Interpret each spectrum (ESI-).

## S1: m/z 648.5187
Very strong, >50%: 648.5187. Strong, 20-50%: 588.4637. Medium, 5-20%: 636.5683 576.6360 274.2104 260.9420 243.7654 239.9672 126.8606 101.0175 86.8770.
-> Likely inorganic or metal-containing ion. The spectrum may be mixed. It comes off at 3.0 min. Collision energy 35.

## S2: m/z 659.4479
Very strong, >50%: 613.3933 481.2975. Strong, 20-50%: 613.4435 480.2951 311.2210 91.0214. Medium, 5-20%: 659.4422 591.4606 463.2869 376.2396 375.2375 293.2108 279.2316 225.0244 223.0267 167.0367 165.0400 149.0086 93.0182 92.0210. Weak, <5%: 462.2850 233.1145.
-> Precursor loses CH2O2 to 613.4435. Ranked ion formulas (unconfirmed): C34H63N2O10- (90% of fragment height). The spectrum may be mixed. It comes off at 3.0 min. Collision energy 35.

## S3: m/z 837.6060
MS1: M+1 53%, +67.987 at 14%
Very strong, >50%: 837.6047 [C48H85O11- precursor]. Medium, 5-20%: 639.4528 423.1776 397.3711 [C25H49O3-] 298.0139 281.2464 [C18H33O2-] 255.2307 [C16H31O2-] 233.9220 187.0972 [C9H15O4-] 171.0061 143.1387 125.0964 [C8H13O-] 118.9660 115.0478. Weak, <5%: 90.0338.
-> C48H85O11-; most likely C48H86O11 as [M-H]-. No structure assigned. A better scan would help confirm this. It comes off at 3.0 min. Collision energy 35.

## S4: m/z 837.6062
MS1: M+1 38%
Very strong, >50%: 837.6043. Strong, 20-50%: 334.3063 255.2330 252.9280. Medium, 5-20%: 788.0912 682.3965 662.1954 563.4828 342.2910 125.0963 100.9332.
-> Tentative composition C48H85O11-. A better scan would help confirm this. It comes off at 3.1 min. Collision energy 35.

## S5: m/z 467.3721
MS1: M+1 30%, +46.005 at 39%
Very strong, >50%: 281.2473 [C18H33O2- (C10H18O3 lost)]. Strong, 20-50%: 282.2505. Medium, 5-20%: 464.4141 445.9742 421.2949 403.9388 309.2789 [C20H37O2- (C8H14O3 lost)] 297.2417 [C18H33O3- (C10H18O2 lost)] 238.8227 224.8657. Weak, <5%: 202.1207 162.1591.
-> Tentative composition C28H51O5-. A better scan would help confirm this. It comes off at 3.0 min. Collision energy 35.

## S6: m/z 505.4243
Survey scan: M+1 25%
Very strong, >50%: 505.4244 [C32H57O4- precursor]. Strong, 20-50%: 487.4145 [C32H55O3- (H2O lost)] 443.4244 [C31H55O- (CH2O3 lost)]. Medium, 5-20%: 441.1930 349.3067 [C23H41O2- (C9H16O2 lost)] 163.8225. Weak, <5%: 483.3646 457.1725 418.5016 219.0178 109.8540 74.9604.
-> Tentative composition C32H57O4-. A better scan would help confirm this. It comes off at 3.1 min. Collision energy 35.

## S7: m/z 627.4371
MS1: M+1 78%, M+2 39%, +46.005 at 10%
Very strong, >50%: 591.4609 [C36H63O6- (HCl lost)] 311.2215 [C18H31O4-] 279.2316 [C18H31O2-]. Strong, 20-50%: 345.2274 [C18H33O6-]. Medium, 5-20%: 606.9373 545.7889 358.9903 319.0262 238.0727 198.0600 142.8161 123.0102 101.1263.
-> Tentative composition C36H64ClO6-. This ion alone may not settle the call. It comes off at 3.1 min. Collision energy 35.

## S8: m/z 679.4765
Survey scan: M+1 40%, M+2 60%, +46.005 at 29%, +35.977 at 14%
Very strong, >50%: 679.4767 [C39H67O9- precursor] 281.2473 [C18H33O2-] 125.0965 [C8H13O-]. Strong, 20-50%: 571.1956 525.3780 [C30H53O7- (C9H14O2 lost)] 400.0950 187.0963 [C9H15O4-] 180.8897 171.1015 [C9H15O3-] 112.9850 98.9073.
-> The ion is C39H67O9-. Class: Glycerolipids. A better scan would help confirm this. It comes off at 3.0 min. Collision energy 35.

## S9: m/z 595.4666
Very strong, >50%: 313.2362 [C18H33O4-] 130.0866 [C6H12NO2-]. Strong, 20-50%: 527.4036 [C29H55N2O6- (C5H8 lost)] 463.2740 412.4486 [C27H58NO- (C7H5NO5 lost)] 366.2693 343.3271 315.2515 [C18H35O4-] 299.2576 [C18H35O3-] 297.2429 [C18H33O3-] 273.1440 [C12H21N2O5-] 243.9489 187.1446 [C9H19N2O2-] 184.0766 [C12H10NO-] 128.8481.
-> Tentative composition C34H63N2O6-. A better scan would help confirm this. The spectrum may be mixed. It comes off at 3.0 min. Collision energy 35.

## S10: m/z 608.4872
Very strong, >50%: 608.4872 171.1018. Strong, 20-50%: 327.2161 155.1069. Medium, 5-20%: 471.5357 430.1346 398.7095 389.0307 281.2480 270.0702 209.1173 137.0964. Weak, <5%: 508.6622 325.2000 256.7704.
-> Ranked ion formulas (unconfirmed): C36H66NO6- (71% of fragment height). Top candidate: [M-H]- of C36H67NO6. Assuming C36H66NO6-: fragment formulas: 327.2161 C18H31O5-, 325.2000 C18H29O5-, 281.2480 C18H33O2-, 209.1173 C12H17O3-, 171.1018 C9H15O3-, 155.1069 C9H15O2-, 137.0964 C9H13O-. It comes off at 3.0 min. Collision energy 35.

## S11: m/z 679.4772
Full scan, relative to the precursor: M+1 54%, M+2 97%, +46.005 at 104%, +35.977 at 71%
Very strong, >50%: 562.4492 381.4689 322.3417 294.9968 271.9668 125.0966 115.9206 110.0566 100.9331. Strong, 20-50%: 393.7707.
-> The ion is C39H67O9-. A better scan would help confirm this. Some main peaks are unassigned, so the spectrum may be mixed. It comes off at 3.1 min. Collision energy 35.

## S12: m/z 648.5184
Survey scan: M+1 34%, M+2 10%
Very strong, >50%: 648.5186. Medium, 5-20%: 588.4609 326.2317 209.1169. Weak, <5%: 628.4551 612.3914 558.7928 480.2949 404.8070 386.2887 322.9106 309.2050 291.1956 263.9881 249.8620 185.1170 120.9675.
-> Ranked ion formulas (unconfirmed): C39H70NO6- (57% of fragment height). Top candidate: [M-H]- of C39H71NO6. Assuming C39H70NO6-: assigned ions: 588.4609 C36H62NO5-, 386.2887 C21H40NO5-, 326.2317 C18H32NO4-, 309.2050 C18H29O4-, 291.1956 C18H27O3-, 209.1169 C12H17O3-, 185.1170 C10H17O3-. It comes off at 3.0 min. Collision energy 35.

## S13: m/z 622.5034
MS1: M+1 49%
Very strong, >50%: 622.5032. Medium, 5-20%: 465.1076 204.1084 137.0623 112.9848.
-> Tentative composition C37H68NO6-. A better scan would help confirm this. It comes off at 3.1 min. Collision energy 35.

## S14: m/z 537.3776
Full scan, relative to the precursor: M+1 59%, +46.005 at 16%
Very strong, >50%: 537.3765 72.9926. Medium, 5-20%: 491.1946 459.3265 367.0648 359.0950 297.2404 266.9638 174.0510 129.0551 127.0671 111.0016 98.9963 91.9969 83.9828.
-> Precursor loses C6H6 to 459.3265. It comes off at 3.0 min. Collision energy 35.

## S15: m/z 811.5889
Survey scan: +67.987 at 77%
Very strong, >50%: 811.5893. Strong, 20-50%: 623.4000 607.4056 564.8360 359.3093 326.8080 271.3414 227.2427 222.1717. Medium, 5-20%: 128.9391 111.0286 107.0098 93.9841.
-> Tentative composition C46H83O11-. A better scan would help confirm this. Some main peaks are unassigned, so the spectrum may be mixed. It comes off at 3.0 min. Collision energy 35.

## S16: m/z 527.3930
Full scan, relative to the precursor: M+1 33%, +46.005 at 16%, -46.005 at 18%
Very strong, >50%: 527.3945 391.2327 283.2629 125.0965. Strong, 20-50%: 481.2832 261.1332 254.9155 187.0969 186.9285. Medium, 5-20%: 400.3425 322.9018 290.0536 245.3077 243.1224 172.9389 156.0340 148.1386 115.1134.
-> The ion is C30H55O7-. It comes off at 3.1 min. Collision energy 35.

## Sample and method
Instrument: Obitrap ID-X Tribrid
Study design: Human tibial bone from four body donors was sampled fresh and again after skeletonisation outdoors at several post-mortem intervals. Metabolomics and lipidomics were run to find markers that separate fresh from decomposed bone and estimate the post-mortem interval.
Run type: pooled QC
Method: HILIC, negative ESI, metabolomics
Run details: material: Bone
Dataset: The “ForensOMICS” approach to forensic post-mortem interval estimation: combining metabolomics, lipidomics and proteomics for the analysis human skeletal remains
